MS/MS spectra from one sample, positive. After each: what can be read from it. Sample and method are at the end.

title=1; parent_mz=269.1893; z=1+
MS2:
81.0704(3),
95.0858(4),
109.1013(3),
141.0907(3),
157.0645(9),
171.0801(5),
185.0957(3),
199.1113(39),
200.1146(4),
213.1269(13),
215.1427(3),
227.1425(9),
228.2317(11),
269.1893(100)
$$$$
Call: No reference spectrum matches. No confident formula. Low-mass fragments fit 109.1013 C8H13+, 95.0858 C7H11+. tR 3040 s.

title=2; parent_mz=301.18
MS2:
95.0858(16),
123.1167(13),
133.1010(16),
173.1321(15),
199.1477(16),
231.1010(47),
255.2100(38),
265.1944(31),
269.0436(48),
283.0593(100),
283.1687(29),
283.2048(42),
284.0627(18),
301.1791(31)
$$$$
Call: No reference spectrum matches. No confident formula. Low-mass fragments fit 173.1321 C13H17+, 133.1010 C10H13+, 123.1167 C9H15+, 95.0858 C7H11+. tR 3094 s.

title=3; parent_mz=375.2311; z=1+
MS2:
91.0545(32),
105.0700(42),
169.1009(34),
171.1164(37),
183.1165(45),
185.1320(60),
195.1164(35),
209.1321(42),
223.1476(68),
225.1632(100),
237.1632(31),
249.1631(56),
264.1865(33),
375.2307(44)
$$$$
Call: Likely calcium adduct ion: CaC17H37NO5+. Confidence 0.59. tR 3091 s.

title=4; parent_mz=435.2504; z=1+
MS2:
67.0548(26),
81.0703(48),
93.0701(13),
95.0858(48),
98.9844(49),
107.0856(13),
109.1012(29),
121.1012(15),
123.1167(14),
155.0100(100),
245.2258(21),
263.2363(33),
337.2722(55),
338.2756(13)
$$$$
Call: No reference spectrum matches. No confident formula. Low-mass fragments fit 123.1167 C9H15+, 109.1012 C8H13+, 107.0856 C8H11+, 95.0858 C7H11+, 93.0701 C7H9+. tR 3008 s.

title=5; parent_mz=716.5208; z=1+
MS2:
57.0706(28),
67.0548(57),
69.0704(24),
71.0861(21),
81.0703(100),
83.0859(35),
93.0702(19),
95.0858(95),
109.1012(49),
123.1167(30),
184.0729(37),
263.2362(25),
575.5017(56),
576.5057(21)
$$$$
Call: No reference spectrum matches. No confident formula. Low-mass fragments fit 123.1167 C9H15+, 109.1012 C8H13+, 95.0858 C7H11+, 93.0702 C7H9+, 83.0859 C6H11+. tR 3014 s.

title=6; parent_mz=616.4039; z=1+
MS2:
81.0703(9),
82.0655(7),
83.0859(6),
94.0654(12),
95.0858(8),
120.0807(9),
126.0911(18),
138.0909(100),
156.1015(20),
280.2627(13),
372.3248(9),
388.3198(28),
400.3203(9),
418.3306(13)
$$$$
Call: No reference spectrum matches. No confident formula. Low-mass fragments fit 156.1015 C8H14NO2+, 138.0909 C8H12NO+, 126.0911 C7H12NO+, 120.0807 C8H10N+, 95.0858 C7H11+, 94.0654 C6H8N+, 82.0655 C5H8N+. tR 3095 s.

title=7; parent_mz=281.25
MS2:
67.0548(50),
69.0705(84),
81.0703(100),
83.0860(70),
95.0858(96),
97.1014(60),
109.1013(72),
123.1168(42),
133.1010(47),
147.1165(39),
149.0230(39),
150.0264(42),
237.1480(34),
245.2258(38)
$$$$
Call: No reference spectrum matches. No confident formula. tR 3008 s.

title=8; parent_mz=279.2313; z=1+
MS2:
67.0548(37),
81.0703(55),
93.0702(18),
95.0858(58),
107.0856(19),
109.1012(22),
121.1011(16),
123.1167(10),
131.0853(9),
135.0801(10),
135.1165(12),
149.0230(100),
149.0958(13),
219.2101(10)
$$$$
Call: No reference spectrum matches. No confident formula. Low-mass fragments fit 149.0958 C10H13O+, 135.1165 C10H15+, 135.0801 C9H11O+, 123.1167 C9H15+, 109.1012 C8H13+, 107.0856 C8H11+, 95.0858 C7H11+, 93.0702 C7H9+. tR 3097 s.

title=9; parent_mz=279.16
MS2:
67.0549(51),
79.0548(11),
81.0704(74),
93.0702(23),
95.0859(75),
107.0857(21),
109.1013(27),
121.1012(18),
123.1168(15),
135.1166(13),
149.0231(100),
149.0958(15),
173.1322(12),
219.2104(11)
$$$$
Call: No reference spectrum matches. No confident formula. Low-mass fragments fit 173.1322 C13H17+, 149.0958 C10H13O+, 135.1166 C10H15+, 123.1168 C9H15+, 109.1013 C8H13+, 107.0857 C8H11+, 95.0859 C7H11+, 93.0702 C7H9+. tR 3093 s.

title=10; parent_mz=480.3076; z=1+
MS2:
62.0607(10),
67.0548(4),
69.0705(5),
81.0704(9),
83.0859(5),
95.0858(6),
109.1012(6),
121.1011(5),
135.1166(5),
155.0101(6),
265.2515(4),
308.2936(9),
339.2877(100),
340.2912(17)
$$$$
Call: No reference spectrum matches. No confident formula. Low-mass fragments fit 109.1012 C8H13+, 95.0858 C7H11+. tR 3047 s.

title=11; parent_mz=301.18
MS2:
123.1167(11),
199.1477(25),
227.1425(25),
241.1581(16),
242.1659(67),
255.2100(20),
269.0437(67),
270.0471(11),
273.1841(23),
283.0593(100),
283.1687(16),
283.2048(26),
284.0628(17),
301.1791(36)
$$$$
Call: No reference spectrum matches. No confident formula. Low-mass fragments fit 123.1167 C9H15+. tR 3050 s.

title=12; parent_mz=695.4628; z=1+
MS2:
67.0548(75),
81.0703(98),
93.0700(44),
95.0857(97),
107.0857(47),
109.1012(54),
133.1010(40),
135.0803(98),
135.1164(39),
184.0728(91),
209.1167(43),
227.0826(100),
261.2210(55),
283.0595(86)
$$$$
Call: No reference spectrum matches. No confident formula. Low-mass fragments fit 135.1164 C10H15+, 135.0803 C9H11O+, 133.1010 C10H13+, 109.1012 C8H13+, 107.0857 C8H11+, 95.0857 C7H11+, 93.0700 C7H9+. tR 3048 s.

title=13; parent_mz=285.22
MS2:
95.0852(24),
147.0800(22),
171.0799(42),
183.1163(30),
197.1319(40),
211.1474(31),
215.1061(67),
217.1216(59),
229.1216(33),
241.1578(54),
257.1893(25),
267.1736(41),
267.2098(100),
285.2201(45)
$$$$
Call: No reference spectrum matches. No confident formula. Low-mass fragments fit 171.0799 C12H11O+, 147.0800 C10H11O+, 95.0852 C7H11+. tR 3097 s.

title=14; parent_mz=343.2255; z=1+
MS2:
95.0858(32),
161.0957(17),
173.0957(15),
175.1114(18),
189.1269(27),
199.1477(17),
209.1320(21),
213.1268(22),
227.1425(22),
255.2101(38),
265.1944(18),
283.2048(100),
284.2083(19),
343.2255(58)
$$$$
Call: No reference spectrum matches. No confident formula. Low-mass fragments fit 95.0858 C7H11+. tR 3060 s.

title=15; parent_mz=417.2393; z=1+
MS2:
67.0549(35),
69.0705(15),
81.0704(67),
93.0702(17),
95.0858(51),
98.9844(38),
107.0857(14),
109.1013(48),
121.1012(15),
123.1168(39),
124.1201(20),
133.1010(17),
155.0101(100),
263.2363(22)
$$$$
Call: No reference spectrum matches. No confident formula. Low-mass fragments fit 133.1010 C10H13+, 123.1168 C9H15+, 109.1013 C8H13+, 107.0857 C8H11+, 95.0858 C7H11+. tR 3097 s.

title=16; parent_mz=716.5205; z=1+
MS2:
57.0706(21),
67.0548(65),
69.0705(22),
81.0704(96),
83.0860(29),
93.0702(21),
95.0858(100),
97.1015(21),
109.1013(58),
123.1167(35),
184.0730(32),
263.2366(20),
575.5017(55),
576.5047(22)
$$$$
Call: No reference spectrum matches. No confident formula. Low-mass fragments fit 123.1167 C9H15+, 109.1013 C8H13+, 97.1015 C7H13+, 95.0858 C7H11+, 93.0702 C7H9+. tR 3058 s.

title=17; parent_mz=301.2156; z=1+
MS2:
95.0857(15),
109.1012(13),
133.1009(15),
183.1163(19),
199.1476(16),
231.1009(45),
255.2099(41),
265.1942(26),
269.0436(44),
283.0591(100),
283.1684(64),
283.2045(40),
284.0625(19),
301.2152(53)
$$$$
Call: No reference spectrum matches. No confident formula. Low-mass fragments fit 133.1009 C10H13+, 109.1012 C8H13+, 95.0857 C7H11+. tR 3097 s.

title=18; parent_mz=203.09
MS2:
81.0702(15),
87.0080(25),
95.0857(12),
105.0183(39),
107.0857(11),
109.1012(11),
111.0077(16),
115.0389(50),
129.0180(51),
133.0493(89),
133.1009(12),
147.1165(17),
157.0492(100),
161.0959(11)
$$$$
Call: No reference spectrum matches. No confident formula. Low-mass fragments fit 157.0492 C7H9O4+, 133.1009 C10H13+, 133.0493 C5H9O4+, 129.0180 C5H5O4+, 115.0389 C5H7O3+, 105.0183 C3H5O4+, 95.0857 C7H11+, 87.0080 C3H3O3+, 81.0702 C6H9+. tR 3049 s.

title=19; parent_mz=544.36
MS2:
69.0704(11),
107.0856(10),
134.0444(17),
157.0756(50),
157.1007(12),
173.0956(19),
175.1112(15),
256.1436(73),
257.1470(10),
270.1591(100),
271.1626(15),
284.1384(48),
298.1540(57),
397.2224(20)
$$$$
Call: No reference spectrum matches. No confident formula. Low-mass fragments fit 173.0956 C12H13O+, 157.1007 C12H13+, 157.0756 C10H9N2+, 107.0856 C8H11+. tR 3015 s.

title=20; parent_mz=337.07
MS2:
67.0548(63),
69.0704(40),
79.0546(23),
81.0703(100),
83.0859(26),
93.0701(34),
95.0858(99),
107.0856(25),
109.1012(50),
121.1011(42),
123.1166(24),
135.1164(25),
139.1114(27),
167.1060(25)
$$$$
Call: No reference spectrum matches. No confident formula. Low-mass fragments fit 139.1114 C9H15O+, 135.1164 C10H15+, 123.1166 C9H15+, 109.1012 C8H13+, 107.0856 C8H11+, 95.0858 C7H11+, 93.0701 C7H9+, 83.0859 C6H11+. tR 3053 s.

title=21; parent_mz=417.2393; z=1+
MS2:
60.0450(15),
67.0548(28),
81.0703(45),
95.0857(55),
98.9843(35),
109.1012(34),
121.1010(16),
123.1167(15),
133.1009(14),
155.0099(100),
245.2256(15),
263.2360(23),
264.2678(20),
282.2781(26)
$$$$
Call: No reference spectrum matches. No confident formula. Low-mass fragments fit 133.1009 C10H13+, 123.1167 C9H15+, 109.1012 C8H13+, 95.0857 C7H11+. tR 3044 s.

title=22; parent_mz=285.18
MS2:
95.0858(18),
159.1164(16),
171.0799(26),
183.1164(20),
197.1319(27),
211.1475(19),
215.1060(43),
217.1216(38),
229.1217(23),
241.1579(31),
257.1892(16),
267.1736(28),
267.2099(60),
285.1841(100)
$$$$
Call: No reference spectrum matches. No confident formula. Low-mass fragments fit 95.0858 C7H11+. tR 3098 s.

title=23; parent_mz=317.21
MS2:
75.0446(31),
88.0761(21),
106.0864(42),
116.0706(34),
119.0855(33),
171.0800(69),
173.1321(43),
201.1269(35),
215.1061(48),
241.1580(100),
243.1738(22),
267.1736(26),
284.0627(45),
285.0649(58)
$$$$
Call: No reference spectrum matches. No confident formula. Low-mass fragments fit 173.1321 C13H17+, 119.0855 C9H11+, 116.0706 C5H10NO2+, 106.0864 C4H12NO2+. tR 3093 s.

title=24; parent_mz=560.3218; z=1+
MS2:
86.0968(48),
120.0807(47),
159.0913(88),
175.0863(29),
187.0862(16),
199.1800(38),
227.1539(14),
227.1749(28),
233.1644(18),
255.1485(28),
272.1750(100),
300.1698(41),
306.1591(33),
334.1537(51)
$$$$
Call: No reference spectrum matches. No confident formula. Low-mass fragments fit 159.0913 C10H11N2+, 120.0807 C8H10N+. Commonly read as 159.0913 (tryptophan immonium), 120.0807 (phenylalanine immonium), though other structures fit. tR 3047 s.

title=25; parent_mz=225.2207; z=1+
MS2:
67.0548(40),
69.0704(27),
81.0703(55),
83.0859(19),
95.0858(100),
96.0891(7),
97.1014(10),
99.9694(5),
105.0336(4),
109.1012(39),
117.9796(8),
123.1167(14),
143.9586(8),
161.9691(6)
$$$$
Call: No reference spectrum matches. No confident formula. Low-mass fragments fit 123.1167 C9H15+, 109.1012 C8H13+, 97.1014 C7H13+, 95.0858 C7H11+. tR 3039 s.

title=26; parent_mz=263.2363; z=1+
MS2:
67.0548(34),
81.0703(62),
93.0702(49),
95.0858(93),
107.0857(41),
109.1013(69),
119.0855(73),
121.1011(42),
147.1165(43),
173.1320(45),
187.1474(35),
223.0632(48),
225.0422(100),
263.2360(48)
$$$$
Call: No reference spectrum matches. No confident formula. Low-mass fragments fit 147.1165 C11H15+, 119.0855 C9H11+, 109.1013 C8H13+, 107.0857 C8H11+, 95.0858 C7H11+. tR 3013 s.

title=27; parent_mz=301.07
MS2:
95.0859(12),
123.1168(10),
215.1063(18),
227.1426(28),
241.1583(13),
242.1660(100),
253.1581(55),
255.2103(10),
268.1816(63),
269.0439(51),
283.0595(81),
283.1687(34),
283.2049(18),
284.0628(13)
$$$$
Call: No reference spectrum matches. No confident formula. Low-mass fragments fit 95.0859 C7H11+. tR 3012 s.

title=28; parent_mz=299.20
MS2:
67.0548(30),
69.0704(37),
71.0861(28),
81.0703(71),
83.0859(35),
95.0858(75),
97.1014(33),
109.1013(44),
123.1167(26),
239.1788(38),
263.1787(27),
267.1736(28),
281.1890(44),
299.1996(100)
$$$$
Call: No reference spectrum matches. No confident formula. Low-mass fragments fit 123.1167 C9H15+, 109.1013 C8H13+, 97.1014 C7H13+, 95.0858 C7H11+. tR 3012 s.

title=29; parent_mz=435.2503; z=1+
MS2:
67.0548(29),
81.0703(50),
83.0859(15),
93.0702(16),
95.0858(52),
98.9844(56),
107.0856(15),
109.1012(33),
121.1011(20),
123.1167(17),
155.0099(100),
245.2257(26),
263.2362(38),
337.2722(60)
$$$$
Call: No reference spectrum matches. No confident formula. Low-mass fragments fit 123.1167 C9H15+, 109.1012 C8H13+, 107.0856 C8H11+, 95.0858 C7H11+, 93.0702 C7H9+. tR 3052 s.

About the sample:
Species: Aspergillus wentii
MS platform: Q Exactive
Study design: Fungal artificial chromosome mass spectrometry (FAC-MS) study in which Aspergillus species extracts are used to detect metabolites from heterologously expressed biosynthetic gene clusters. Runs cover A. aculeatus, A. terreus and A. wentii, four each.
Title: FAC-MS A terreus
